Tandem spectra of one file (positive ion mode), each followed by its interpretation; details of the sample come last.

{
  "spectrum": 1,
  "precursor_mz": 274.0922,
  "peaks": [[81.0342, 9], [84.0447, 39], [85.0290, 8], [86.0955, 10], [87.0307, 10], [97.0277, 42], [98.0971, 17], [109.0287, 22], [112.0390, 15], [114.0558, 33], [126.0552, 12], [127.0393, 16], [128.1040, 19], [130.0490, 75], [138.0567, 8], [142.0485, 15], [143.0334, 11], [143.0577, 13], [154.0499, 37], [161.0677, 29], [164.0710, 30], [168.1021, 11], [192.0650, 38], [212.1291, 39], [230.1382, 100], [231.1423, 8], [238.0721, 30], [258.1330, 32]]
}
Mass differences fit C5H8O4 to 142.0485, C6H10O5 to 112.0390. Fragments with one fitting formula: 168.1021 C9H14NO2+, 154.0499 C7H8NO3+, 130.0490 C5H8NO3+, 127.0393 C6H7O3+, 126.0552 C6H8NO2+, 112.0390 C5H6NO2+, 109.0287 C6H5O2+, 86.0955 C5H12N+, 84.0447 C4H6NO+. Commonly read as 84.0447 (glutamate or glutamine fragment), though other structures fit. Retention time: 22 s.

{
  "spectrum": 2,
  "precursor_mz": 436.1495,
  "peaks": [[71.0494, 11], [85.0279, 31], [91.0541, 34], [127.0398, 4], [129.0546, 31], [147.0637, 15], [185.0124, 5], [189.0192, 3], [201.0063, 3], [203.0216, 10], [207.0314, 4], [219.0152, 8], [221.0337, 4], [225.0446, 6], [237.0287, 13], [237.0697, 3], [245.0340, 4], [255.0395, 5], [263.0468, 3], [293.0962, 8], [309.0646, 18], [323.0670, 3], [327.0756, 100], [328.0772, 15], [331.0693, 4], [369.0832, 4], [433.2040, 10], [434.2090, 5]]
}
Fragments with one fitting formula: 129.0546 C6H9O3+, 91.0541 C7H7+, 85.0279 C4H5O2+, 71.0494 C4H7O+. Commonly read as 91.0541 (benzyl or tropylium), though other structures fit. Retention time: 195 s.

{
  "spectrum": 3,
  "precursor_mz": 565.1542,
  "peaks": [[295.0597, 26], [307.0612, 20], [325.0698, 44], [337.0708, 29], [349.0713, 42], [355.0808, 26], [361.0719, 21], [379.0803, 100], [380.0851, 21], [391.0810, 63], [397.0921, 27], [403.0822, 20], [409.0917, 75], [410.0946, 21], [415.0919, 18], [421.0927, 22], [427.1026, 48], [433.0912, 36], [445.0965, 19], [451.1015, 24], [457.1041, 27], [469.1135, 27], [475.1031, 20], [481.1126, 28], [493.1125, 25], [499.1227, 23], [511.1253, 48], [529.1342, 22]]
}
Composition C26H29O14+; not identified further. Retention time: 207 s.

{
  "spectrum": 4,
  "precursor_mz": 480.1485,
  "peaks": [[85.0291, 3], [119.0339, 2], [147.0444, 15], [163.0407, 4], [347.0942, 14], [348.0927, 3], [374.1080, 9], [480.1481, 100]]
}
Candidate ion formulas, none certain: C20H27NNaO11+ 0.27. Retention time: 139 s.

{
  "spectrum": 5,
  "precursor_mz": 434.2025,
  "peaks": [[71.0491, 14, "C4H7O+"], [83.0497, 4], [85.0285, 31, "C4H5O2+"], [86.0323, 4], [91.0536, 24, "C7H7+"], [92.0576, 4], [97.0276, 5, "C5H5O2+"], [111.0435, 7, "C6H7O2+"], [127.0382, 4, "C6H7O3+"], [129.0543, 40, "C6H9O3+"], [130.0580, 7], [145.0518, 4], [147.0648, 23, "C6H11O4+"], [159.0000, 4], [164.0922, 4, "C6H14NO4+"], [185.0120, 7], [189.0070, 6], [203.0205, 10], [207.0321, 4], [219.0187, 12], [221.0338, 4], [225.0433, 7], [237.0273, 16, "C10H7NO6+•"], [245.0356, 6], [309.0643, 24], [327.0746, 100], [328.0786, 16], [369.0875, 4]]
}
Composition C19H32NO10+; not identified further. Class: Organooxygen compounds. Retention time: 193 s.

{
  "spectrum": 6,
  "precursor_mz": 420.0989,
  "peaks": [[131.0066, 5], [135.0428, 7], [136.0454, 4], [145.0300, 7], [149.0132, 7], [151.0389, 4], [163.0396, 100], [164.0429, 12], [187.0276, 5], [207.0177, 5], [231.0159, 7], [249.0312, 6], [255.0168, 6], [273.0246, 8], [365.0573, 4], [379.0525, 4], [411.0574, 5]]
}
Candidate ion formulas, none certain: C20H19N3NaO4S+ 0.24. Retention time: 126 s.

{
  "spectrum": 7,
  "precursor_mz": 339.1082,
  "peaks": [[91.0537, 2], [119.0487, 15, "C8H7O+"], [147.0437, 100, "C9H7O2+"], [148.0472, 10]]
}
[M+H]+ of C16H18O8; a weak lead is 4-P-Coumaroylquinic acid, O=C(C=Cc1ccc(O)cc1)OC1C(O)CC(O)(C(=O)O)CC1O or something close to it. Retention time: 184 s.
Chance of each structure for C16H18O8 [M+H]+: 30% O=C(C=Cc1ccc(O)cc1)OC1CC(O)(C(=O)O)CC(O)C1O; 12% 4-P-Coumaroylquinic acid, O=C(C=Cc1ccc(O)cc1)OC1C(O)CC(O)(C(=O)O)CC1O; 58% none of these

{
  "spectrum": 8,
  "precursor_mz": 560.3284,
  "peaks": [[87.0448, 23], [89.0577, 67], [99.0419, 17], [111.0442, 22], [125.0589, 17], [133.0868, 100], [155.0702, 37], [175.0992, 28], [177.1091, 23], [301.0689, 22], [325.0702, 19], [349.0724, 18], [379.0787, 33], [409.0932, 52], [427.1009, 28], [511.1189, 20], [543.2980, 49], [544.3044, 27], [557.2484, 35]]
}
Fragments with one fitting formula: 155.0702 C8H11O3+, 111.0442 C6H7O2+. Retention time: 221 s.

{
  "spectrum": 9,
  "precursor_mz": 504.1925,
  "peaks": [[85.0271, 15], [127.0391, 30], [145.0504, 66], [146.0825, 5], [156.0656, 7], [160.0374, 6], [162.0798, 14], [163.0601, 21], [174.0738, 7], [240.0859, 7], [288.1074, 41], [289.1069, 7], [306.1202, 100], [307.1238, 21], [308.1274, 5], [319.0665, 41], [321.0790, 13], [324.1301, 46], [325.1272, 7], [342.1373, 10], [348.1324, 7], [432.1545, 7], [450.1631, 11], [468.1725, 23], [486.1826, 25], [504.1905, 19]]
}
Mass differences fit C6H10O5 to 342.1373. Fragments with one fitting formula: 156.0656 C7H10NO3+, 145.0504 C7H5N4+, 127.0391 C6H7O3+. Retention time: 14 s.

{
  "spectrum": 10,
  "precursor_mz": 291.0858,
  "peaks": [[85.0302, 6], [110.9751, 4], [111.0454, 6], [123.0437, 59, "C7H7O2+"], [124.0463, 11], [135.0515, 5], [137.0570, 6], [139.0379, 100, "C7H7O3+"], [140.0434, 7], [143.0506, 7], [147.0426, 40], [153.0170, 4, "C7H5O4+"], [161.0589, 16, "C10H9O2+"], [165.0558, 9], [179.0706, 8, "C10H11O3+"], [189.0057, 6], [207.0188, 6], [207.0662, 19], [208.0668, 5], [215.0728, 5], [243.0649, 6, "C14H11O4+ (loss of CH4O2)"]]
}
Best ion formula, uncertain: C15H15O6+. The call may need more than this one scan. Retention time: 185 s.

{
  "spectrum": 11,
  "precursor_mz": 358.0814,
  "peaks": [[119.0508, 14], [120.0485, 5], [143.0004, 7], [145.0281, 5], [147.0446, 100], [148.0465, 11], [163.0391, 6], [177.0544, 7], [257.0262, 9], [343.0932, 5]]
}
No confident match or formula. Retention time: 187 s.

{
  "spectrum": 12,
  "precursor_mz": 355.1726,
  "peaks": [[133.0636, 7, "C9H9O+"], [153.0532, 11], [163.0395, 5, "C9H7O3+"], [177.0545, 16, "C10H9O3+"], [195.0653, 12, "C10H11O4+"], [201.0343, 4], [355.1726, 100, "C16H28NaO7+ precursor"]]
}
Best ion formula, uncertain: C16H28NaO7+. The call may need more than this one scan. Retention time: 214 s.

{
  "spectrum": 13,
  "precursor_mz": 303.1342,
  "peaks": [[131.0014, 4], [163.0365, 9], [195.0915, 100, "C13H11N2+"], [196.0939, 10], [207.0905, 11, "C14H11N2+ (loss of C2H8O4)"], [224.0934, 7], [225.0999, 8], [285.1225, 23, "C16H17N2O3+ (loss of H2O)"], [303.1362, 6, "C16H19N2O4+ precursor"]]
}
[M+H]+ of C16H18N2O4; a weak lead is Aspergillspin B, OCC(O)C(O)CC(O)c1nccc2c1[nH]c1ccccc12 or something close to it. Class: Harmala alkaloids. Retention time: 121 s.
Chance of each structure for C16H18N2O4 [M+H]+: 37% Aspergillspin B, OCC(O)C(O)CC(O)c1nccc2c1[nH]c1ccccc12; 63% none of these

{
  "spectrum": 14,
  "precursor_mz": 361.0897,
  "peaks": [[119.0473, 22, "C6H8NaO+"], [147.0429, 100, "C9H7O2+"], [148.0484, 11], [149.0108, 5], [163.0372, 8, "C7H8NaO3+"], [167.0242, 8], [169.0258, 8, "C9H6NaO2+"], [197.0396, 7], [215.0542, 10, "C9H11O6+"], [231.0184, 6], [343.0743, 9], [361.0865, 21, "C16H18NaO8+ precursor"]]
}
[M+Na]+ of C16H18O8; a weak lead is 4-P-Coumaroylquinic acid, O=C(C=Cc1ccc(O)cc1)OC1C(O)CC(O)(C(=O)O)CC1O or something close to it. This ion alone may not settle the call. Retention time: 75 s.

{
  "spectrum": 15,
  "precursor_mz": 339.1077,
  "peaks": [[119.0488, 18, "C8H7O+"], [147.0435, 100, "C9H7O2+"], [148.0483, 11]]
}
[M+H]+ of C16H18O8; a weak lead is 4-P-Coumaroylquinic acid, O=C(C=Cc1ccc(O)cc1)OC1C(O)CC(O)(C(=O)O)CC1O or something close to it. Retention time: 72 s.
Chance of each structure for C16H18O8 [M+H]+: 30% O=C(C=Cc1ccc(O)cc1)OC1CC(O)(C(=O)O)CC(O)C1O; 12% 4-P-Coumaroylquinic acid, O=C(C=Cc1ccc(O)cc1)OC1C(O)CC(O)(C(=O)O)CC1O; 58% none of these

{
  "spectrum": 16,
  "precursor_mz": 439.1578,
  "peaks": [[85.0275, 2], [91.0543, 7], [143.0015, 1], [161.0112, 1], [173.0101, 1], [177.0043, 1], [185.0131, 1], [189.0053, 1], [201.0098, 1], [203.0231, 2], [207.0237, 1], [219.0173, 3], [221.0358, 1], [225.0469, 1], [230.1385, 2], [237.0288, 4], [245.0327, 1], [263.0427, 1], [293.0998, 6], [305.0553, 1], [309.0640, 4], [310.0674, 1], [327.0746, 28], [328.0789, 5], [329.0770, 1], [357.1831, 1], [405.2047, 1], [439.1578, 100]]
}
Composition C19H28NaO10+; not identified further. This ion alone may not settle the call. Retention time: 194 s.

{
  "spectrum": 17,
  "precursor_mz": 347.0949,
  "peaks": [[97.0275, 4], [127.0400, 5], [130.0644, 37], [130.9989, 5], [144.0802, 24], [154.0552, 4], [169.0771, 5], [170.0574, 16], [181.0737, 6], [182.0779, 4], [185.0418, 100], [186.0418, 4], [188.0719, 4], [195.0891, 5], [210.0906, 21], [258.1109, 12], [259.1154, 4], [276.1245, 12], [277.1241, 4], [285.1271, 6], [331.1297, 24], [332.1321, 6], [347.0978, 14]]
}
Mass differences fit C6H10O5 to 185.0418. Fragments with one fitting formula: 144.0802 C10H10N+, 130.0644 C9H8N+. Commonly read as 130.0644 (indole methylene), though other structures fit. Retention time: 38 s.

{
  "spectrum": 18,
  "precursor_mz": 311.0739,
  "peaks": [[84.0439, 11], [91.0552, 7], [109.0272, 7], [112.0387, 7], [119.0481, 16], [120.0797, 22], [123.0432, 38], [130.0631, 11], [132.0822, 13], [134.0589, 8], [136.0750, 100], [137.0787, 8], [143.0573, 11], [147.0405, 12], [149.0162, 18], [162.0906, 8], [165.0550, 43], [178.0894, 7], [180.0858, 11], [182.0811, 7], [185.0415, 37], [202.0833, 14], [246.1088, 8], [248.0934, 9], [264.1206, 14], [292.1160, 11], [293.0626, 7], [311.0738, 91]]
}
Fragments with one fitting formula: 112.0387 C5H6NO2+, 84.0439 C4H6NO+. Retention time: 34 s.

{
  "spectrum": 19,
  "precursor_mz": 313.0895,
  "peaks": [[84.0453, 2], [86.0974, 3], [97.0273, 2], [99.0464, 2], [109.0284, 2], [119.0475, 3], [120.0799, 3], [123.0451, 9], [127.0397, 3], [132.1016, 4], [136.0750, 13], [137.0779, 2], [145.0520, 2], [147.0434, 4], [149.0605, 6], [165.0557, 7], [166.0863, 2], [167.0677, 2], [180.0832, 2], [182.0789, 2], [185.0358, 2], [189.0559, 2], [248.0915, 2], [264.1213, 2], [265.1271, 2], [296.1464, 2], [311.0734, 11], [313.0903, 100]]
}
Fragments with one fitting formula: 166.0863 C9H12NO2+, 132.1016 C6H14NO2+, 120.0799 C8H10N+, 109.0284 C6H5O2+. Commonly read as 120.0799 (phenylalanine immonium), though other structures fit. Retention time: 26 s.

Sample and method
Source given for the study: food metagenome
Acquired on: maXis
Preparation in this study: Standard ethanol extraction of food; C18 reversed-phase UHPLC, Bruker maXis Impact, positive polarity LC-MS/MS.
Study design: Untargeted LC-MS/MS metabolomics of a plate of diverse complex food samples from the Global FoodOmics project. Each run is a different food item extracted with ethanol; no treatment comparison is designed.
Sample metadata: method: C18 RP-UHPLC, positive polarity, maXis Impact; material: food; extract: ethanol; food item: granola bar with chocolate
Data set: GFOP - Food - Plate9 complex
